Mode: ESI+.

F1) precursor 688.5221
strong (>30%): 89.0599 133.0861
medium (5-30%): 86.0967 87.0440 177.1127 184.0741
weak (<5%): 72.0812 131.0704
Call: Tentatively CCCCCCCCCCCCOCCOCCOCCOCCOCCOCCOCCOCCOCCOCCOCCO or a related isomer (C34H70O12, [M+NH4]+). Class: Organooxygen compounds. RT 413 s.
Peaks:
  184.0741: C9H12O4+•
  177.1127: C8H17O4+
  133.0861: C6H13O3+
  89.0599: C4H9O2+
  87.0440: C4H7O2+
Candidates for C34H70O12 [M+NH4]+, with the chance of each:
  CCCCCCCCCCCCOCCOCCOCCOCCOCCOCCOCCOCCOCCOCCOCCO (0.61)
  something else (0.39)

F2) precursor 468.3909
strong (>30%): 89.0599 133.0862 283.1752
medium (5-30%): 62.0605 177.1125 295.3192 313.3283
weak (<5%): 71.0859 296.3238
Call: C24H54NO7+; most likely C24H50O7 as [M+NH4]+. No structure assigned. Class: Organooxygen compounds. RT 418 s.
Peaks:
  283.1752: C12H27O7+
  71.0859: C5H11+
Candidates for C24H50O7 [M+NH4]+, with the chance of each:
  Hexaethylene glycol monododecyl ether, CCCCCCCCCCCCOCCOCCOCCOCCOCCOCCO (0.15)
  CCCCCCCCCCC(C)OCCOCCOCCOCCOCCOCCO (in silico) (0.05)
  CCCCCCCC(CCCC)OCCOCCOCCOCCOCCOCCO (0.04)
  something else (0.76)

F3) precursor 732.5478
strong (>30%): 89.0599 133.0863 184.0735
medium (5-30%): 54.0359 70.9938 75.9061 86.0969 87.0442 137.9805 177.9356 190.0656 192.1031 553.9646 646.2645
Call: Low-mass fragments fit 133.0863 C6H13O3+, 89.0599 C4H9O2+, 87.0442 C4H7O2+, 86.0969 C5H12N+. Commonly read as 133.0863 (polyethylene glycol unit), 89.0599 (polyethylene glycol unit), though other structures fit. RT 413 s.

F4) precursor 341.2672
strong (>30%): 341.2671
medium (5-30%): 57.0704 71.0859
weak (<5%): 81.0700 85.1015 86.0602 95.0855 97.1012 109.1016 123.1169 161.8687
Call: Tentatively Triethylene Glycol Monododecyl Ether, CCCCCCCCCCCCOCCOCCOCCO or a related isomer (C18H38O4, [M+Na]+). This ion alone may not settle the call. RT 426 s.
Peaks:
  341.2671: precursor
  123.1169: C9H15+
  109.1016: C8H13+
  97.1012: C7H13+
  95.0855: C7H11+
  85.1015: C6H13+
  81.0700: C6H9+
  71.0859: C5H11+
  57.0704: C4H9+

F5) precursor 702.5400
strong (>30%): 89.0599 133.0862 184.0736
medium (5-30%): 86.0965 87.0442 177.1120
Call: Low-mass fragments fit 133.0862 C6H13O3+, 89.0599 C4H9O2+, 87.0442 C4H7O2+, 86.0965 C5H12N+. Commonly read as 133.0862 (polyethylene glycol unit), 89.0599 (polyethylene glycol unit), though other structures fit. RT 433 s.

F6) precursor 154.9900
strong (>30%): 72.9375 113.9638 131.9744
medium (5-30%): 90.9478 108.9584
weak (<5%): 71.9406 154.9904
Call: Likely inorganic or metal-containing ion. RT 421 s.

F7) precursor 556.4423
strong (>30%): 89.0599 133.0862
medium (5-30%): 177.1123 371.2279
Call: Likely Octaethylene glycol monododecyl ether, CCCCCCCCCCCCOCCOCCOCCOCCOCCOCCOCCOCCO or a close isomer (C28H58O9, [M+NH4]+). Class: Organooxygen compounds. RT 415 s.
Peaks:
  371.2279: C16H35O9+
  177.1123: C8H17O4+
  133.0862: C6H13O3+
  89.0599: C4H9O2+
Candidates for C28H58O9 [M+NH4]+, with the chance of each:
  Octaethylene glycol monododecyl ether, CCCCCCCCCCCCOCCOCCOCCOCCOCCOCCOCCOCCO (0.75)
  something else (0.25)

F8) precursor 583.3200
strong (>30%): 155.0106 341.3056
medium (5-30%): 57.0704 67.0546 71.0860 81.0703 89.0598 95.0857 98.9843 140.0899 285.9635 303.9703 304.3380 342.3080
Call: Low-mass fragments fit 95.0857 C7H11+, 89.0598 C4H9O2+, 81.0703 C6H9+, 71.0860 C5H11+, 67.0546 C5H7+, 57.0704 C4H9+. RT 417 s.

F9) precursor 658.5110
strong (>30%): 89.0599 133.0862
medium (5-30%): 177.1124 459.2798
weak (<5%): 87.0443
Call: C33H72NO11+; most likely C33H68O11 as [M+NH4]+. No structure assigned. Class: Organooxygen compounds. RT 434 s.
Peaks:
  459.2798: C20H43O11+
  177.1124: C8H17O4+
  133.0862: C6H13O3+
  89.0599: C4H9O2+
Candidates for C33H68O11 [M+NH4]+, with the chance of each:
  C13-Alcohol-10-ethoxylate, CCCCCCCCCCCCCOCCOCCOCCOCCOCCOCCOCCOCCOCCOCCO (0.23)
  CCCCCCCCCCCC(C)OCCOCCOCCOCCOCCOCCOCCOCCOCCOCCO (0.20)
  CC(C)CCCCCCCCCCOCCOCCOCCOCCOCCOCCOCCOCCOCCOCCO (0.05)
  something else (0.52)

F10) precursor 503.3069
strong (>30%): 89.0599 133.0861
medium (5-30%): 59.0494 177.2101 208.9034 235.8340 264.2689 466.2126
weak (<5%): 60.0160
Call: Tentatively undecaethylene glycol, OCCOCCOCCOCCOCCOCCOCCOCCOCCOCCOCCO (C22H46O12, [M+H]+). Class: Organooxygen compounds. RT 434 s.
Peaks:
  133.0861: C6H13O3+
  89.0599: C4H9O2+
  59.0494: C3H7O+
Candidates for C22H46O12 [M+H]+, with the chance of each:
  undecaethylene glycol, OCCOCCOCCOCCOCCOCCOCCOCCOCCOCCOCCO (0.68)
  something else (0.32)

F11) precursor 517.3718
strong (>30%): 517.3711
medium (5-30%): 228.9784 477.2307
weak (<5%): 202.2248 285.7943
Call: Ion formula C26H54NaO8+; adduct and structure open. This ion alone may not settle the call. RT 416 s.

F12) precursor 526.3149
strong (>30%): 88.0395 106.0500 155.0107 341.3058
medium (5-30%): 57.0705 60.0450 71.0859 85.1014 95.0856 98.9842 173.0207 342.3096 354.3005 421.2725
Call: A weak lead: LPS 18:0, C24H48NO9P, [M+H]+. RT 431 s.
Peaks:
  421.2725: C21H42O6P+
  354.3005: C21H40NO3+
  341.3058: C21H41O3+
  173.0207: C3H10O6P+
  155.0107: C3H8O5P+
  106.0500: C3H8NO3+
  98.9842: H4O4P+
  95.0856: C7H11+
  88.0395: C3H6NO2+
  85.1014: C6H13+
  71.0859: C5H11+
  60.0450: C2H6NO+
  57.0705: C4H9+

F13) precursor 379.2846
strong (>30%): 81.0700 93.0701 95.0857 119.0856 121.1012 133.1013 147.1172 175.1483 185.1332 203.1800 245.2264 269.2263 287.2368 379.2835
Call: C23H39O4+; most likely C23H38O4 as [M+H]+. No structure assigned. Class: Glycerolipids. RT 435 s.
Peaks:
  379.2835: precursor
  287.2368: C20H31O+
  269.2263: C20H29+
  245.2264: C18H29+
  203.1800: C15H23+
  185.1332: C14H17+
  175.1483: C13H19+
  147.1172: C11H15+
  133.1013: C10H13+
  121.1012: C9H13+
  119.0856: C9H11+
  95.0857: C7H11+
  93.0701: C7H9+
  81.0700: C6H9+

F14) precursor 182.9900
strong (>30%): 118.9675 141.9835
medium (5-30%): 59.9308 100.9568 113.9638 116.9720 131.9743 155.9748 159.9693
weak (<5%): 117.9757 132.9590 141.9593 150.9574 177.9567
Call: Likely inorganic or metal-containing ion. RT 436 s.

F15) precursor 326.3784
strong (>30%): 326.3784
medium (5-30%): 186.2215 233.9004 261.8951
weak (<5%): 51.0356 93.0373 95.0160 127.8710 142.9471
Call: Ion formula probably C22H48N+. RT 422 s.

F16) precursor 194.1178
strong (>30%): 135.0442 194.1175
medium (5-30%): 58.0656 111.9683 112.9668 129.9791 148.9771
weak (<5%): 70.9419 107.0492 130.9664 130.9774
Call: C11H16NO2+; most likely C11H16NO2 as [M]+. No structure assigned. RT 435 s.
Peaks:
  194.1175: precursor
  135.0442: C8H7O2+
  58.0656: C3H8N+
Candidates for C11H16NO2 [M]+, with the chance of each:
  (4-carboxyphenyl)methyl-trimethylazanium, C[N+](C)(C)Cc1ccc(C(=O)O)cc1 (0.51)
  something else (0.49)

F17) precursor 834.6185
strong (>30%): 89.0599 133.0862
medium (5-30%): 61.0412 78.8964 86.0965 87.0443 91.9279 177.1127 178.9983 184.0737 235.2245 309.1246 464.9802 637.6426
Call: Tentatively CCCCCCCCCCCCCOCCOCCOCCOCCOCCOCCOCCOCCOCCOCCOCCOCCOCCOCCO or a related isomer (C41H84O15, [M+NH4]+). RT 431 s.
Peaks:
  184.0737: C9H12O4+•
  177.1127: C8H17O4+
  133.0862: C6H13O3+
  89.0599: C4H9O2+
  87.0443: C4H7O2+
Candidates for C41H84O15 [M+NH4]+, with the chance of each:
  CCCCCCCCCCCCCOCCOCCOCCOCCOCCOCCOCCOCCOCCOCCOCCOCCOCCOCCO (0.64)
  something else (0.36)

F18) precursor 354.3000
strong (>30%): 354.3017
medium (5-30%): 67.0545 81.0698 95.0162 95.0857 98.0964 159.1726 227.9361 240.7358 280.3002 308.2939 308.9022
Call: Ion formula C21H40NO3+; adduct and structure open. RT 414 s.

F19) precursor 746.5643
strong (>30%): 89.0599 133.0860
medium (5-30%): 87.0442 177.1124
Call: C37H80NO13+; most likely C37H76O13 as [M+NH4]+. No structure assigned. Class: Organooxygen compounds. RT 432 s.
Peaks:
  177.1124: C8H17O4+
  133.0860: C6H13O3+
  89.0599: C4H9O2+
  87.0442: C4H7O2+
Candidates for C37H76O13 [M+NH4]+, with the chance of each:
  CCCCCCCCCCCCCOCCOCCOCCOCCOCCOCCOCCOCCOCCOCCOCCOCCO (0.46)
  CC(C)CCCCCCCCCCOCCOCCOCCOCCOCCOCCOCCOCCOCCOCCOCCOCCO (0.04)
  something else (0.50)

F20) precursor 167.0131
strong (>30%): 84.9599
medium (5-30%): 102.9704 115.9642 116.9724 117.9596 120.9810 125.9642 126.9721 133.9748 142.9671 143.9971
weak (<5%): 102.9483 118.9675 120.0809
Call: Likely inorganic or metal-containing ion. RT 422 s.

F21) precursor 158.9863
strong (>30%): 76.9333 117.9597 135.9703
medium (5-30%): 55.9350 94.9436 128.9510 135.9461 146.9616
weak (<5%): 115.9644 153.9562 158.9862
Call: Likely inorganic or metal-containing ion. RT 417 s.

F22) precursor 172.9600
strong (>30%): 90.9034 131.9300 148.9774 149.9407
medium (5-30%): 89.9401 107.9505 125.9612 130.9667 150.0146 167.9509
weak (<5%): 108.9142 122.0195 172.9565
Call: Likely inorganic or metal-containing ion. RT 426 s.

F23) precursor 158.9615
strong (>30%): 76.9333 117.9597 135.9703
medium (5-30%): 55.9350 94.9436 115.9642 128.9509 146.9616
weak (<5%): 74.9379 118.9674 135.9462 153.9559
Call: Likely inorganic or metal-containing ion. RT 420 s.

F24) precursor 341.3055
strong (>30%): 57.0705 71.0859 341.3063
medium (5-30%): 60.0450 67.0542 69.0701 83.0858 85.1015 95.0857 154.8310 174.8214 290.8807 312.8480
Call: Likely the lipid MG 18:0 (C21H42O4, [M+H-H2O]+). RT 430 s.
Peaks:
  341.3063: precursor
  95.0857: C7H11+
  85.1015: C6H13+
  83.0858: C6H11+
  71.0859: C5H11+
  69.0701: C5H9+
  67.0542: C5H7+
  57.0705: C4H9+

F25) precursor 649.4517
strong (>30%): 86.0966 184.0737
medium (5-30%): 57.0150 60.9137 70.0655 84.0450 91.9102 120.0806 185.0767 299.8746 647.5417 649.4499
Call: Low-mass fragments fit 120.0806 C8H10N+, 86.0966 C5H12N+, 84.0450 C4H6NO+, 70.0655 C4H8N+. RT 415 s.

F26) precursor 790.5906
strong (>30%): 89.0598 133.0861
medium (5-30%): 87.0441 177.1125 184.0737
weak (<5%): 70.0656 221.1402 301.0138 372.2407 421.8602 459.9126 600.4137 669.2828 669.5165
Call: Ion formula probably C39H84NO14+. RT 431 s.
Peaks:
  184.0737: C9H12O4+•
  177.1125: C8H17O4+
  133.0861: C6H13O3+
  89.0598: C4H9O2+
  87.0441: C4H7O2+
Candidates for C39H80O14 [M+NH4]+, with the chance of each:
  CCCCCCCCCCCCCOCCOCCOCCOCCOCCOCCOCCOCCOCCOCCOCCOCCOCCO (0.47)
  something else (0.53)

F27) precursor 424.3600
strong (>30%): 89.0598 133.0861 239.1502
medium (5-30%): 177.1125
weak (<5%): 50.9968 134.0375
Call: Low-mass fragments fit 133.0861 C6H13O3+, 89.0598 C4H9O2+. Commonly read as 133.0861 (polyethylene glycol unit), 89.0598 (polyethylene glycol unit), though other structures fit. RT 419 s.

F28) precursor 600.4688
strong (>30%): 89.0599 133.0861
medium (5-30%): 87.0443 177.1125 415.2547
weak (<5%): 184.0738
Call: Likely Polidocanol, CCCCCCCCCCCCOCCOCCOCCOCCOCCOCCOCCOCCOCCO or a close isomer (C30H62O10, [M+NH4]+). Class: Organooxygen compounds. RT 415 s.
Peaks:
  415.2547: C18H39O10+
  177.1125: C8H17O4+
  133.0861: C6H13O3+
  89.0599: C4H9O2+
  87.0443: C4H7O2+
Candidates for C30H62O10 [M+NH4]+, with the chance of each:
  Polidocanol, CCCCCCCCCCCCOCCOCCOCCOCCOCCOCCOCCOCCOCCO (0.87)
  something else (0.13)

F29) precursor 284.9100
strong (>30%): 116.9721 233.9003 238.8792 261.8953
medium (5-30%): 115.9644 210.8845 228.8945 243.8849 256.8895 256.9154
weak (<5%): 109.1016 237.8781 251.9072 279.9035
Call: Likely inorganic or metal-containing ion. RT 416 s.

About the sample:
Source: Mus musculus
MS platform: Q Exactive
Sample: material: esophagus; method: reverse phase C18, positive ESI, Q Exactive; extract: methanol-water (1:1)
Dataset: ABX 3D Mouse Plates 1-16
Keywords: 3DMouse
